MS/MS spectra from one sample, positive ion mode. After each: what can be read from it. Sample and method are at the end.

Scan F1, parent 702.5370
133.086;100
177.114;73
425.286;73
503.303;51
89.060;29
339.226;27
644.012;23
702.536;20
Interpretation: Best ion formula, uncertain: C35H76NO12+. The call may need more than this one scan. Estimated probability 0.61. Retention 7.6 min.
Peak formulas, by exact mass: 89.060 C4H9O2+; 133.086 C6H13O3+; 177.114 C11H15NO+•; 503.303 C22H47O12+; 702.536 C35H76NO12+ precursor

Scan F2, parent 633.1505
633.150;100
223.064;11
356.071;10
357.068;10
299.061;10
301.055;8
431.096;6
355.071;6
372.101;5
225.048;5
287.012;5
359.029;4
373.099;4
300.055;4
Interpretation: Reads as siloxane background ion. Estimated probability 0.95. Retention 9.1 min.

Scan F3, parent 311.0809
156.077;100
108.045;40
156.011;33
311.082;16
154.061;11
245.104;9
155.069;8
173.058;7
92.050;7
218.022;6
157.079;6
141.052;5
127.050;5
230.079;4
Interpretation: Likely Sulfadimethoxine, COc1cc(NS(=O)(=O)c2ccc(N)cc2)nc(OC)n1 (C12H14N4O4S, [M+H]+). Estimated probability 0.79. Retention 3.9 min.
Peak formulas, by exact mass: 92.050 C6H6N+ (piece *c1ccc(N)cc1); 108.045 C6H6NO+; 127.050 C5H7N2O2+; 154.061 C6H8N3O2+ (piece *Nc1cc(OC)nc(OC)n1); 156.011 C6H6NO2S+ (piece *S(=O)(=O)c1ccc(N)cc1); 156.077 C6H10N3O2+ (piece *Nc1cc(OC)nc(OC)n1); 218.022 C6H8N3O4S+ (piece *S(=O)(=O)Nc1cc(OC)nc(OC)n1); 245.104 C12H13N4O2+ (loss of H2O2S); 311.082 C12H15N4O4S+ precursor
Chance of each structure for C12H14N4O4S [M+H]+: Sulfadimethoxine, COc1cc(NS(=O)(=O)c2ccc(N)cc2)nc(OC)n1: 0.79; sulphamoprine, COc1cc(OC)nc(NS(=O)(=O)c2ccc(N)cc2)n1: 0.09; Sulfadoxine, COc1ncnc(NS(=O)(=O)c2ccc(N)cc2)c1OC: 0.05; not listed: 0.07

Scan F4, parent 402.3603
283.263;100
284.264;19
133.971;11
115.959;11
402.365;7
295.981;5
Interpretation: Best ion formula, uncertain: C23H48NO4+. Estimated probability 0.69. Retention 6.9 min.
Peak formulas, by exact mass: 283.263 C18H35O2+
Chance of each structure: 2-hexadecanoyloxyethyl-bis(2-hydroxyethyl)-methylazanium, CCCCCCCCCCCCCCCC(=O)OCC[N+](C)(CCO)CCO as [M]+: 0.24; 2-[2-[2-(methylamino)ethoxy]ethoxy]ethyl hexadecanoate, CCCCCCCCCCCCCCCC(=O)OCCOCCOCCNC as [M+H]+: 0.05; not listed: 0.71

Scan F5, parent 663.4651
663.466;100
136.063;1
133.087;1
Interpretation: Best ion formula, uncertain: C33H68NaO11+. This ion alone may not settle the call. Retention 7.6 min.

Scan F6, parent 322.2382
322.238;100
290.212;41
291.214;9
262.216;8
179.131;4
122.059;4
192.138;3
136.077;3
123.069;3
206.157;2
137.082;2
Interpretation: [M+H]+ of C19H31NO3; a weak lead is methyl 12-(5-hydroxy-6-methyl-2-pyridinyl)dodecanoate, COC(=O)CCCCCCCCCCCc1ccc(O)c(C)n1 or something close to it. Estimated probability 0.51. Retention 4.8 min.
Peak formulas, by exact mass: 122.059 C7H8NO+; 179.131 C11H17NO+•; 192.138 C12H18NO+; 262.216 C17H28NO+ (loss of C2H4O2); 290.212 C18H28NO2+ (loss of CH4O); 322.238 C19H32NO3+ precursor
Chance of each structure for C19H31NO3 [M+H]+: methyl 12-(5-hydroxy-6-methyl-2-pyridinyl)dodecanoate, COC(=O)CCCCCCCCCCCc1ccc(O)c(C)n1: 0.27; not listed: 0.73

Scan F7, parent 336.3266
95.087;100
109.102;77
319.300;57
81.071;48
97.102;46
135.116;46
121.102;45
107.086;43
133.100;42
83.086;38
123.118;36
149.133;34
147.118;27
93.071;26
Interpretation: The ion is C22H42NO+. Estimated probability 0.99. Retention 8.8 min.
Peak formulas, by exact mass: 81.071 C6H9+; 83.086 C6H11+; 93.071 C7H9+; 97.102 C7H13+; 107.086 C8H11+; 109.102 C8H13+; 121.102 C9H13+; 123.118 C9H15+; 133.100 C10H13+; 135.116 C10H15+; 149.133 C11H17+; 319.300 C22H39O+ (loss of NH3)

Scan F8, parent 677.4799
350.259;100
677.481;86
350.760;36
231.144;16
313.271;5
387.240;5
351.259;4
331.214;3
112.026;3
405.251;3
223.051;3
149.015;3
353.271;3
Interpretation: C34H70NaO11+; most likely C34H70O11 as [M+Na]+. No structure assigned. Class: Organooxygen compounds. This ion alone may not settle the call. Estimated probability 0.85. Retention 8.0 min.
Peak formulas, by exact mass: 313.271 C19H37O3+; 677.481 C34H70NaO11+ precursor

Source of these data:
Acquired on: impact
Study design: Untargeted LC-MS/MS metabolomics of a large set of mouse-derived samples arranged in 96-well plates, with solvent blanks, 50% methanol controls and standard mix QCs.
Run type: blank
Method: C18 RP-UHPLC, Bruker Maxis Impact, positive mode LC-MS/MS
Tags: GNPS, Metabolomics, mus musculus
